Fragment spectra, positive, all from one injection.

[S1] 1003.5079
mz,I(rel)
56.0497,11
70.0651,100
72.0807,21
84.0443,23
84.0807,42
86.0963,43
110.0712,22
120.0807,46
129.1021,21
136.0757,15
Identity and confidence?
Low-mass fragments fit 110.0712 C5H8N3+, 86.0963 C5H12N+, 84.0807 C5H10N+, 84.0443 C4H6NO+, 72.0807 C4H10N+, 70.0651 C4H8N+, 56.0497 C3H6N+. Formula: undetermined. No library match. Observed at 5.2 min.

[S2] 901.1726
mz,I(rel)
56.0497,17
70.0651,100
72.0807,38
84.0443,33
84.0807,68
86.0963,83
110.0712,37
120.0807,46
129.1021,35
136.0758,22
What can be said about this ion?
Low-mass fragments fit 110.0712 C5H8N3+, 86.0963 C5H12N+, 84.0807 C5H10N+, 84.0443 C4H6NO+, 72.0807 C4H10N+, 70.0651 C4H8N+, 56.0497 C3H6N+. Formula: undetermined. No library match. Observed at 5.2 min.

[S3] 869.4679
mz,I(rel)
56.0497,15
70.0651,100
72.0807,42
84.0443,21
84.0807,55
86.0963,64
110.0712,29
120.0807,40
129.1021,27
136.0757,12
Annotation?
Low-mass fragments fit 110.0712 C5H8N3+, 86.0963 C5H12N+, 84.0807 C5H10N+, 84.0443 C4H6NO+, 72.0807 C4H10N+, 70.0651 C4H8N+, 56.0497 C3H6N+. Formula: undetermined. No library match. Observed at 5.2 min.

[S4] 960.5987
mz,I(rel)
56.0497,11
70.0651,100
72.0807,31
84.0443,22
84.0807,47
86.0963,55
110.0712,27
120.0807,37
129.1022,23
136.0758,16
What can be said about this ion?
Low-mass fragments fit 110.0712 C5H8N3+, 86.0963 C5H12N+, 84.0807 C5H10N+, 84.0443 C4H6NO+, 72.0807 C4H10N+, 70.0651 C4H8N+, 56.0497 C3H6N+. Formula: undetermined. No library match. Observed at 5.2 min.

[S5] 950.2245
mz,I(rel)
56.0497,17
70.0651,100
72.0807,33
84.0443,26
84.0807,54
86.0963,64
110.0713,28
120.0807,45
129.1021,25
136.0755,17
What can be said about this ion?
Low-mass fragments fit 110.0713 C5H8N3+, 86.0963 C5H12N+, 84.0807 C5H10N+, 84.0443 C4H6NO+, 72.0807 C4H10N+, 70.0651 C4H8N+, 56.0497 C3H6N+. Formula: undetermined. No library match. Observed at 5.2 min.

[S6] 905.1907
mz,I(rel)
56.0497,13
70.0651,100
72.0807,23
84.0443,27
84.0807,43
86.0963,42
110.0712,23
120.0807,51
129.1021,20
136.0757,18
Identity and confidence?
Low-mass fragments fit 110.0712 C5H8N3+, 86.0963 C5H12N+, 84.0807 C5H10N+, 84.0443 C4H6NO+, 72.0807 C4H10N+, 70.0651 C4H8N+, 56.0497 C3H6N+. Formula: undetermined. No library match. Observed at 5.3 min.

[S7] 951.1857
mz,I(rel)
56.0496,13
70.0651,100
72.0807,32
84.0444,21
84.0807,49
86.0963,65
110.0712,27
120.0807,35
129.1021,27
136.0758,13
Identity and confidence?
Low-mass fragments fit 110.0712 C5H8N3+, 86.0963 C5H12N+, 84.0807 C5H10N+, 84.0444 C4H6NO+, 72.0807 C4H10N+, 70.0651 C4H8N+, 56.0496 C3H6N+. Formula: undetermined. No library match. Observed at 5.3 min.

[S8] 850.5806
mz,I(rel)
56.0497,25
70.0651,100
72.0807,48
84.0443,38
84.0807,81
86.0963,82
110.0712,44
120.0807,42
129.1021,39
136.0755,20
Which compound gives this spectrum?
Low-mass fragments fit 110.0712 C5H8N3+, 86.0963 C5H12N+, 84.0807 C5H10N+, 84.0443 C4H6NO+, 72.0807 C4H10N+, 70.0651 C4H8N+, 56.0497 C3H6N+. Formula: undetermined. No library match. Observed at 5.3 min.

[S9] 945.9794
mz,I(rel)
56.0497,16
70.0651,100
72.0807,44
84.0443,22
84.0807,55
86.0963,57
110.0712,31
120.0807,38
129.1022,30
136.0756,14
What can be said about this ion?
Low-mass fragments fit 110.0712 C5H8N3+, 86.0963 C5H12N+, 84.0807 C5H10N+, 84.0443 C4H6NO+, 72.0807 C4H10N+, 70.0651 C4H8N+, 56.0497 C3H6N+. Formula: undetermined. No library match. Observed at 5.3 min.

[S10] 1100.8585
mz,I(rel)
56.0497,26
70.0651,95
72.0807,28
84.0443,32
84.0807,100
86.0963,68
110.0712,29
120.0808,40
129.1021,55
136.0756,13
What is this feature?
Low-mass fragments fit 110.0712 C5H8N3+, 86.0963 C5H12N+, 84.0807 C5H10N+, 84.0443 C4H6NO+, 72.0807 C4H10N+, 70.0651 C4H8N+, 56.0497 C3H6N+. Formula: undetermined. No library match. Observed at 5.3 min.

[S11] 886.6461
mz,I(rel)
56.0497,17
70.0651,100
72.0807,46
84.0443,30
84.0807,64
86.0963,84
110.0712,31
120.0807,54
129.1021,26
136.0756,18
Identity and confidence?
Low-mass fragments fit 110.0712 C5H8N3+, 86.0963 C5H12N+, 84.0807 C5H10N+, 84.0443 C4H6NO+, 72.0807 C4H10N+, 70.0651 C4H8N+, 56.0497 C3H6N+. Formula: undetermined. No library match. Observed at 5.3 min.

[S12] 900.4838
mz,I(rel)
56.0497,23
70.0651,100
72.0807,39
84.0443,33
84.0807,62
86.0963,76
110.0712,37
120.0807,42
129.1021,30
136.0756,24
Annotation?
Low-mass fragments fit 110.0712 C5H8N3+, 86.0963 C5H12N+, 84.0807 C5H10N+, 84.0443 C4H6NO+, 72.0807 C4H10N+, 70.0651 C4H8N+, 56.0497 C3H6N+. Formula: undetermined. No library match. Observed at 5.3 min.

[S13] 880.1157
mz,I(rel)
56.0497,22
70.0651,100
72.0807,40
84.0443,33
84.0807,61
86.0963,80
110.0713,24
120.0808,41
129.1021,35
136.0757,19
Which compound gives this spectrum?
Low-mass fragments fit 110.0713 C5H8N3+, 86.0963 C5H12N+, 84.0807 C5H10N+, 84.0443 C4H6NO+, 72.0807 C4H10N+, 70.0651 C4H8N+, 56.0497 C3H6N+. Formula: undetermined. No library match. Observed at 5.3 min.

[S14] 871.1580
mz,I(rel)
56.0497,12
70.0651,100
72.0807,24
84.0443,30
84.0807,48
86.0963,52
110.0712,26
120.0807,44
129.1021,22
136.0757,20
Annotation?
Low-mass fragments fit 110.0712 C5H8N3+, 86.0963 C5H12N+, 84.0807 C5H10N+, 84.0443 C4H6NO+, 72.0807 C4H10N+, 70.0651 C4H8N+, 56.0497 C3H6N+. Formula: undetermined. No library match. Observed at 5.3 min.

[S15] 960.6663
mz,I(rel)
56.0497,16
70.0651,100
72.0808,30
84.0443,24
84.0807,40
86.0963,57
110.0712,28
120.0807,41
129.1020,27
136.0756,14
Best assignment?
A weak lead: CAR 18:2;O3, C25H45NO7, [2M+NH4]+. This ion alone may not settle the call. Estimated probability 0.60. Observed at 5.3 min.
Peak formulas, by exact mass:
- 56.0497 C3H6N+
- 70.0651 C4H8N+
- 72.0808 C4H10N+
- 84.0443 C4H6NO+
- 84.0807 C5H10N+
- 86.0963 C5H12N+
- 110.0712 C5H8N3+

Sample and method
Organism: Mus musculus
Instrument: Q Exactive
This injection: extract: 70% methanol; material: liver
Project: BAAT knockout mouse metabolome
Tags: Mouse, bile acid, BAAT
